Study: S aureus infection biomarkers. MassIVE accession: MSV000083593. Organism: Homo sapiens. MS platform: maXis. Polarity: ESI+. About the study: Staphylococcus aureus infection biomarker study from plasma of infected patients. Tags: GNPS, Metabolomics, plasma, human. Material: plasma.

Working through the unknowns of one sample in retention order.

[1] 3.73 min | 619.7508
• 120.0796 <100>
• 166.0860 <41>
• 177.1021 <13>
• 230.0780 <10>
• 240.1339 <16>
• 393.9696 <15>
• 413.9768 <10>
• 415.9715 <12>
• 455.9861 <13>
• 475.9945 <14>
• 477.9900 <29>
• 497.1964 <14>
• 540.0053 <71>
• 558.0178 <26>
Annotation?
Likely inorganic or metal-containing ion. A better scan would help confirm this.

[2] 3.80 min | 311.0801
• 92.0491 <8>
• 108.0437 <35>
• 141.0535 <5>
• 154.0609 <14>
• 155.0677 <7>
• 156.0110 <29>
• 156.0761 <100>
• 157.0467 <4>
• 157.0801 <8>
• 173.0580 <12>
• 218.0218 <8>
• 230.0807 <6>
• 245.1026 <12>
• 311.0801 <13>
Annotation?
[M+H]+ of C12H14N4O4S, probably Sulfadimethoxine, COc1cc(NS(=O)(=O)c2ccc(N)cc2)nc(OC)n1. Class: Benzene and substituted derivatives.
Candidates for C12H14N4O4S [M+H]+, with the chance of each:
- 0.79 Sulfadimethoxine, COc1cc(NS(=O)(=O)c2ccc(N)cc2)nc(OC)n1
- 0.09 sulphamoprine, COc1cc(OC)nc(NS(=O)(=O)c2ccc(N)cc2)n1
- 0.05 Sulfadoxine, COc1ncnc(NS(=O)(=O)c2ccc(N)cc2)c1OC
- 0.07 not listed
Annotated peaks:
- 311.0801 = precursor
- 245.1026 = C12H13N4O2+
- 218.0218 = C6H8N3O4S+
- 156.0761 = C6H10N3O2+
- 156.0110 = C6H6NO2S+
- 154.0609 = C6H8N3O2+
- 141.0535 = C7H9O3+
- 108.0437 = C6H6NO+
- 92.0491 = C6H6N+

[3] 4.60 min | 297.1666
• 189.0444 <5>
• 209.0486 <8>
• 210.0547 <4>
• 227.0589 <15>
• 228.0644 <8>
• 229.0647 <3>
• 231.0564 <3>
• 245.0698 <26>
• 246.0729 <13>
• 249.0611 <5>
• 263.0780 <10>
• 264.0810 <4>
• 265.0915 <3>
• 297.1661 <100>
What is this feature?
Ion formula C14H26NaO5+; adduct and structure open. Another ion of the same compound would help confirm this.

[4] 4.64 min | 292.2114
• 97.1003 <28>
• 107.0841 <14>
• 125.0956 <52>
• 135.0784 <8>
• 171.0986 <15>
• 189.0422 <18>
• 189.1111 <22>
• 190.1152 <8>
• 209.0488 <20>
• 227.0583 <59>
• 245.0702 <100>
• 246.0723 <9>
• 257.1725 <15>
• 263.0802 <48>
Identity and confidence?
Best ion formula, uncertain: C14H30NO5+. Another ion of the same compound would help confirm this. Much of the strong signal is not assigned to this ion.

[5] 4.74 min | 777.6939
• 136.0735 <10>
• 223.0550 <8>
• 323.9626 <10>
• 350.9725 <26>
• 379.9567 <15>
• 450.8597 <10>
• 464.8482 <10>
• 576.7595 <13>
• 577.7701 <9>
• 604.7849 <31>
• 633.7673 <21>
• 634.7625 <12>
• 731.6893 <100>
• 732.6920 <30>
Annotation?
Ion formula C47H94NaO6+; adduct and structure open.

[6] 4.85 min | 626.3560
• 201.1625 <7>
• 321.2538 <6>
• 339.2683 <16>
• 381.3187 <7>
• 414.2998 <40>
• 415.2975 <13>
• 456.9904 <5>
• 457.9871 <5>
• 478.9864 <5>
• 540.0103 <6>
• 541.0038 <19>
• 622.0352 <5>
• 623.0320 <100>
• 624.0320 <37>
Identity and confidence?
Ion C32H52NO11+, likely [M+H]+ of C32H51NO11; structure open. Much of the strong signal is not assigned to this ion.

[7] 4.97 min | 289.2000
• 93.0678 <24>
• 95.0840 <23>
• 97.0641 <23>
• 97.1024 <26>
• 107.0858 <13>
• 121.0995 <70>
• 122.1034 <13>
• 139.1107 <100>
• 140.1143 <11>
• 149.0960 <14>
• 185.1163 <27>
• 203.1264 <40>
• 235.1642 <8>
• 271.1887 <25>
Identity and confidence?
[M+H]+ of C15H28O5; best candidate, uncertain: neopentyl glycol sebacate, CC(C)(CO)COC(=O)CCCCCCCCC(=O)O.
Candidates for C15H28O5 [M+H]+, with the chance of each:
- 0.57 neopentyl glycol sebacate, CC(C)(CO)COC(=O)CCCCCCCCC(=O)O
- 0.43 not listed
Annotated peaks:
- 271.1887 = C15H27O4+
- 203.1264 = C10H19O4+
- 185.1163 = C10H17O3+
- 149.0960 = C10H13O+
- 139.1107 = C9H15O+
- 121.0995 = C9H13+
- 107.0858 = C8H11+
- 97.0641 = C6H9O+
- 95.0840 = C7H11+

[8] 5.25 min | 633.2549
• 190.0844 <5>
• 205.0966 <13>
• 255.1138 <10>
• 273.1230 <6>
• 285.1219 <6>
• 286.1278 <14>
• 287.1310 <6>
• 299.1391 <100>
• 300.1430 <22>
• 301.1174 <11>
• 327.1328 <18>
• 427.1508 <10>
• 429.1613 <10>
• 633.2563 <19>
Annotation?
Best ion formula, uncertain: C33H37N4O9+.
Annotated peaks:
- 633.2563 = precursor
- 327.1328 = C18H19N2O4+
- 301.1174 = C16H17N2O4+
- 299.1391 = C17H19N2O3+
- 286.1278 = C13H20NO6+
- 285.1219 = C16H17N2O3+
- 273.1230 = C15H17N2O3+
- 255.1138 = C20H15+
- 205.0966 = C11H13N2O2+
- 190.0844 = C11H12NO2+

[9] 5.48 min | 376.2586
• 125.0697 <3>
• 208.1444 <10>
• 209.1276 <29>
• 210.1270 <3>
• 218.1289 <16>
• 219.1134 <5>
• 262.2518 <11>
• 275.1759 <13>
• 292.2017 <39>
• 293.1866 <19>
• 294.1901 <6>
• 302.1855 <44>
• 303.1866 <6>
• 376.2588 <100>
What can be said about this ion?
[M+H]+ of C21H33N3O3; best candidate, uncertain: CC(C)(C)C(=O)Nc1cc(NC(=O)C(C)(C)C)cc(NC(=O)C(C)(C)C)c1.
Candidates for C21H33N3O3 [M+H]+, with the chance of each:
- 0.70 CC(C)(C)C(=O)Nc1cc(NC(=O)C(C)(C)C)cc(NC(=O)C(C)(C)C)c1
- 0.30 not listed
Annotated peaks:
- 376.2588 = precursor
- 302.1855 = C17H24N3O2+
- 292.2017 = C16H26N3O2+
- 275.1759 = C16H23N2O2+
- 262.2518 = C18H32N+
- 219.1134 = C12H15N2O2+
- 218.1289 = C12H16N3O+
- 209.1276 = C11H17N2O2+
- 208.1444 = C11H18N3O+
- 125.0697 = C6H9N2O+

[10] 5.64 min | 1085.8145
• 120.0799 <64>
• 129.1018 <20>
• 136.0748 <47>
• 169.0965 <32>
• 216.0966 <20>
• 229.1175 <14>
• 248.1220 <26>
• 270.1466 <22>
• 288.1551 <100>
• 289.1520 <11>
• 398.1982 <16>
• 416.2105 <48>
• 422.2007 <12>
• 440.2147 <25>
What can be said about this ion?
Low-mass fragments fit 120.0799 C8H10N+. Possible markers: 120.0799 (phenylalanine immonium). No formula scored well. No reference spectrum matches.

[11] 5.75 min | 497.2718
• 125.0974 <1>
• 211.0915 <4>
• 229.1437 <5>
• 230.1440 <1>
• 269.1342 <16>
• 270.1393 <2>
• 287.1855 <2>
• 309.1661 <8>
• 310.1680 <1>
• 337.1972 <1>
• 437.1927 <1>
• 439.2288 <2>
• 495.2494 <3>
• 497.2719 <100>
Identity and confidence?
Ion C24H42NaO9+, likely [M+Na]+ of C24H42O9; structure open. Another ion of the same compound would help confirm this.
Annotated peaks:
- 497.2719 = precursor
- 287.1855 = C15H27O5+
- 269.1342 = C12H22NaO5+
- 229.1437 = C12H21O4+
- 211.0915 = C9H16NaO4+

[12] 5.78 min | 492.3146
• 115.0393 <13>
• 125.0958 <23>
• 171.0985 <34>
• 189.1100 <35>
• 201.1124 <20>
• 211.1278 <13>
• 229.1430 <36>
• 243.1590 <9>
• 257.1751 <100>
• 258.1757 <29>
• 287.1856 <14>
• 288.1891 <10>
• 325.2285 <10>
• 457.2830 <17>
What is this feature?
Ion C24H46NO9+, likely [M+NH4]+ of C24H42O9; structure open. A better scan would help confirm this.
Annotated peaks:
- 287.1856 = C15H27O5+
- 257.1751 = C14H25O4+
- 243.1590 = C13H23O4+
- 229.1430 = C12H21O4+
- 201.1124 = C10H17O4+
- 189.1100 = C9H17O4+
- 125.0958 = C8H13O+
- 115.0393 = C5H7O3+

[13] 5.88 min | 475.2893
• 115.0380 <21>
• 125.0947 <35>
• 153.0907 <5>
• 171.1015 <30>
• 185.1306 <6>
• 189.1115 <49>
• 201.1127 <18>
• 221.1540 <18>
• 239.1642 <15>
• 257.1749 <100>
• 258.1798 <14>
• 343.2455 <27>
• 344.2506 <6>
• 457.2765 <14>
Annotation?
Best ion formula, uncertain: C24H43O9+. Another ion of the same compound would help confirm this.
Annotated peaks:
- 457.2765 = C24H41O8+
- 343.2455 = C19H35O5+
- 257.1749 = C14H25O4+
- 239.1642 = C14H23O3+
- 221.1540 = C14H21O2+
- 201.1127 = C10H17O4+
- 189.1115 = C9H17O4+
- 185.1306 = C14H17+
- 171.1015 = C9H15O3+
- 153.0907 = C9H13O2+
- 125.0947 = C8H13O+
- 115.0380 = C5H7O3+

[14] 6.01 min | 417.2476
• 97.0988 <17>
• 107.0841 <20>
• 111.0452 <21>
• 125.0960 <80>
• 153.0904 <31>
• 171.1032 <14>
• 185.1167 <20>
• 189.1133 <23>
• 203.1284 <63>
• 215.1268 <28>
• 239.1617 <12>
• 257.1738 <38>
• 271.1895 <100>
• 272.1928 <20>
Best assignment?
Best ion formula, uncertain: C21H37O8+.
Candidates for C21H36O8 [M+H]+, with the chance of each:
- 0.08 bis(2,2-dimethylpropanoyloxymethyl) nonanedioate, CC(C)(C)C(=O)OCOC(=O)CCCCCCCC(=O)OCOC(=O)C(C)(C)C
- 0.05 bis(1-butanoyloxyethyl) nonanedioate, CCCC(=O)OC(C)OC(=O)CCCCCCCC(=O)OC(C)OC(=O)CCC
- 0.87 not listed
Annotated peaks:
- 271.1895 = C15H27O4+
- 257.1738 = C14H25O4+
- 239.1617 = C14H23O3+
- 215.1268 = C11H19O4+
- 203.1284 = C10H19O4+
- 185.1167 = C10H17O3+
- 153.0904 = C9H13O2+
- 125.0960 = C8H13O+
- 107.0841 = C8H11+

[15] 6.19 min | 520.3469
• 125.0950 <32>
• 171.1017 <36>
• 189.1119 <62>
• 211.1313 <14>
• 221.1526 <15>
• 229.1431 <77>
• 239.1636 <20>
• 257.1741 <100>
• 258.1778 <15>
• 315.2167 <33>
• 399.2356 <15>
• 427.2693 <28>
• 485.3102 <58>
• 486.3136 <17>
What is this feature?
Best ion formula, uncertain: C26H50NO9+.
Annotated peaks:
- 485.3102 = C26H45O8+
- 427.2693 = C23H39O7+
- 315.2167 = C17H31O5+
- 257.1741 = C14H25O4+
- 239.1636 = C14H23O3+
- 229.1431 = C12H21O4+
- 221.1526 = C14H21O2+
- 211.1313 = C12H19O3+
- 189.1119 = C9H17O4+
- 171.1017 = C9H15O3+
- 125.0950 = C8H13O+

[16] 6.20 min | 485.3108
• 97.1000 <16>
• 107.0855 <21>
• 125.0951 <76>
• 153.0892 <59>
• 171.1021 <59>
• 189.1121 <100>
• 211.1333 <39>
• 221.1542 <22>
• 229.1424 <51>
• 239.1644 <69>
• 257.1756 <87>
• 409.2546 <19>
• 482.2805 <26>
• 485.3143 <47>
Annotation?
Best ion formula, uncertain: C26H45O8+.
Annotated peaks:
- 485.3143 = precursor
- 409.2546 = C23H37O6+
- 239.1644 = C14H23O3+
- 229.1424 = C12H21O4+
- 221.1542 = C14H21O2+
- 211.1333 = C12H19O3+
- 189.1121 = C9H17O4+
- 171.1021 = C9H15O3+
- 153.0892 = C9H13O2+
- 125.0951 = C8H13O+
- 107.0855 = C8H11+
- 97.1000 = C7H13+

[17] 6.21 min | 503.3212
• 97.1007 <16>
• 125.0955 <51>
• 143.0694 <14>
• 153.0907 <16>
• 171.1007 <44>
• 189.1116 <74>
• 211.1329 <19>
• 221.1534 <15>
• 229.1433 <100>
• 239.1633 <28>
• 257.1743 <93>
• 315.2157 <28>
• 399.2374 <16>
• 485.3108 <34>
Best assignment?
Best ion formula, uncertain: C26H47O9+.
Annotated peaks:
- 485.3108 = C26H45O8+
- 399.2374 = C21H35O7+
- 315.2157 = C17H31O5+
- 257.1743 = C14H25O4+
- 239.1633 = C14H23O3+
- 229.1433 = C12H21O4+
- 221.1534 = C14H21O2+
- 211.1329 = C12H19O3+
- 189.1116 = C9H17O4+
- 171.1007 = C9H15O3+
- 153.0907 = C9H13O2+
- 143.0694 = C7H11O3+
- 125.0955 = C8H13O+
- 97.1007 = C7H13+

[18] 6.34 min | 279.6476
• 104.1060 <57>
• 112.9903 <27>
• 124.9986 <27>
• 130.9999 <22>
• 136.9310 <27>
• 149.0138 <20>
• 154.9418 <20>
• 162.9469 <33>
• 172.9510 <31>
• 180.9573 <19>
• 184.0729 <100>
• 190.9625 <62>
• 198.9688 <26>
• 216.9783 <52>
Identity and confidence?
No formula scored well. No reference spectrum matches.

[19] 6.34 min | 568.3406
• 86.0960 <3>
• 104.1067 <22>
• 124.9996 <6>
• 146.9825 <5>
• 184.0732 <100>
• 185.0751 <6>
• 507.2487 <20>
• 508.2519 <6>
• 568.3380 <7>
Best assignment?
Likely the lipid LPC 22:6 (C30H50NO7P, [M+H]+).
Annotated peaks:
- 568.3380 = precursor
- 184.0732 = C5H15NO4P+
- 146.9825 = C4H4O4P+
- 124.9996 = C2H6O4P+
- 104.1067 = C5H14NO+

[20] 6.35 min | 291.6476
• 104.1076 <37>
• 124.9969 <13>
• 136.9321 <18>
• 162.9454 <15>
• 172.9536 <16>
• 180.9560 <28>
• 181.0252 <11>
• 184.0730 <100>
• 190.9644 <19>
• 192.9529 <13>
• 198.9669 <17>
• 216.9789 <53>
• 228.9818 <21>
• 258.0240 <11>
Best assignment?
No formula scored well. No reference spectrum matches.

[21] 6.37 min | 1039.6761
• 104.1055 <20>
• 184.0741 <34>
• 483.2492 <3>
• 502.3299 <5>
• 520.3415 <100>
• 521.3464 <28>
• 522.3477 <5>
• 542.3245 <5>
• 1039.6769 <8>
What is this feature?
Best ion formula, uncertain: C52H101N2O14P2+. Much of the strong signal is not assigned to this ion.

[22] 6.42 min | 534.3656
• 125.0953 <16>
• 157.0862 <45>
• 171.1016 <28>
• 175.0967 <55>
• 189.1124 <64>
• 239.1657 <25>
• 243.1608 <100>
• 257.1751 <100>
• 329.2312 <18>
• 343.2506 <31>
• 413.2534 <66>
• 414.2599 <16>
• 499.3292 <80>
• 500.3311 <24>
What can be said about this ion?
Best ion formula, uncertain: C27H52NO9+.
Annotated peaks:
- 414.2599 = C22H38O7+•
- 329.2312 = C18H33O5+
- 257.1751 = C14H25O4+
- 243.1608 = C16H21NO+•
- 239.1657 = C17H21N+•
- 189.1124 = C9H17O4+
- 175.0967 = C8H15O4+
- 171.1016 = C9H15O3+
- 157.0862 = C8H13O3+
- 125.0953 = C8H13O+

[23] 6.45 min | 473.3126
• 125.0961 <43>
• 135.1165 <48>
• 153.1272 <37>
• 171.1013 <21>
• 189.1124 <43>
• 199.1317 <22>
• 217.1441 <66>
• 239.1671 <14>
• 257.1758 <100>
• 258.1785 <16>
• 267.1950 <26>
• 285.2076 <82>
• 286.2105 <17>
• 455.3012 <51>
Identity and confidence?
Neutral losses: H2O to 455.3012. Low-mass fragments fit 135.1165 C10H15+. Tentative formulas, best first: C26H41N4O4+ (score 0.45, explains 100%). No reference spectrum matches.

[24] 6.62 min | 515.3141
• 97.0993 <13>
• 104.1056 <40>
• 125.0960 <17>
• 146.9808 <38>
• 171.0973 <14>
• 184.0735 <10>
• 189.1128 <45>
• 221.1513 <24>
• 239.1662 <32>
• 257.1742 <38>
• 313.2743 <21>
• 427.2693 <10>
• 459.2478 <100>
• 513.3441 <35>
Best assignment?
Neutral losses: C4H8 to 459.2478. Low-mass fragments fit 104.1056 C5H14NO+. Possible markers: 104.1056 (choline). No formula scored well. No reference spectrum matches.

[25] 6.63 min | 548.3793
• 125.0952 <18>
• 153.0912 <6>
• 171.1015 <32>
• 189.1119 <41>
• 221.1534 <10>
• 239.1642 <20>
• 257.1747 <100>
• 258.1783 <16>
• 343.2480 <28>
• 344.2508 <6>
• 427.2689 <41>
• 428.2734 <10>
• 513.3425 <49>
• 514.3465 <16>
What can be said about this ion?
Ion C28H54NO9+, likely [M+NH4]+ of C28H50O9; structure open.
Annotated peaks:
- 513.3425 = C28H49O8+
- 343.2480 = C19H35O5+
- 257.1747 = C14H25O4+
- 239.1642 = C14H23O3+
- 221.1534 = C14H21O2+
- 189.1119 = C9H17O4+
- 171.1015 = C9H15O3+
- 153.0912 = C9H13O2+
- 125.0952 = C8H13O+

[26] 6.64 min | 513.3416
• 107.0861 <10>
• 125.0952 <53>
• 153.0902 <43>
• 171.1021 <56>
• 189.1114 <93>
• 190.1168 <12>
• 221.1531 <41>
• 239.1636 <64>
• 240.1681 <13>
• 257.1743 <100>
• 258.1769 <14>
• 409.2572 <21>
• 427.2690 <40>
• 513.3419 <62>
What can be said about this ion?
Best ion formula, uncertain: C28H49O8+.
Annotated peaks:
- 513.3419 = precursor
- 427.2690 = C23H39O7+
- 409.2572 = C23H37O6+
- 257.1743 = C14H25O4+
- 239.1636 = C14H23O3+
- 221.1531 = C14H21O2+
- 189.1114 = C9H17O4+
- 171.1021 = C9H15O3+
- 153.0902 = C9H13O2+
- 125.0952 = C8H13O+
- 107.0861 = C8H11+

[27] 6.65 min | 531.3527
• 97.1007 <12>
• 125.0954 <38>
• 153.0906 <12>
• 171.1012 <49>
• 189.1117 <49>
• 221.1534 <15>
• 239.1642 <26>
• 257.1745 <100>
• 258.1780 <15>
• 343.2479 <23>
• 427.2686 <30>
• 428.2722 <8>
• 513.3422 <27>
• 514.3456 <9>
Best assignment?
Best ion formula, uncertain: C28H51O9+.
Candidates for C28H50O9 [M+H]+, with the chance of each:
- 0.10 CC(C)(CO)COC(=O)CCCCCCCC(=O)OCC(C)(C)COC(=O)CCCCCCCC(=O)O (in silico)
- 0.90 not listed
Annotated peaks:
- 513.3422 = C28H49O8+
- 427.2686 = C23H39O7+
- 343.2479 = C19H35O5+
- 257.1745 = C14H25O4+
- 239.1642 = C14H23O3+
- 221.1534 = C14H21O2+
- 189.1117 = C9H17O4+
- 171.1012 = C9H15O3+
- 153.0906 = C9H13O2+
- 125.0954 = C8H13O+
- 97.1007 = C7H13+

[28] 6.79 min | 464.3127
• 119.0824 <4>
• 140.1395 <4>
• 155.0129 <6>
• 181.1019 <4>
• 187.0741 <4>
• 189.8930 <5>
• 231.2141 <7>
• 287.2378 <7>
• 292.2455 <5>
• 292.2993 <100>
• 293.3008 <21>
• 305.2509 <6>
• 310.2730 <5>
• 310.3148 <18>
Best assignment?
Tentatively the lipid LPE O-18:2 (C23H46NO6P, [M+H]+).
Annotated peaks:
- 310.2730 = C19H36NO2+
- 292.2993 = C20H38N+
- 287.2378 = C20H31O+
- 187.0741 = C12H11O2+

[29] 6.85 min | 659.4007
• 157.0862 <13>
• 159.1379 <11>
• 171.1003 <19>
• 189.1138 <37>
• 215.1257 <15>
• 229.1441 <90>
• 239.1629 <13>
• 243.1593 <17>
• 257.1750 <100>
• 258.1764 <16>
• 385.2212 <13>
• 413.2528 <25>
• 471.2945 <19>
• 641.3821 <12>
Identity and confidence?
Low-mass fragments fit 159.1379 C9H19O2+. No formula scored well. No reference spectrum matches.
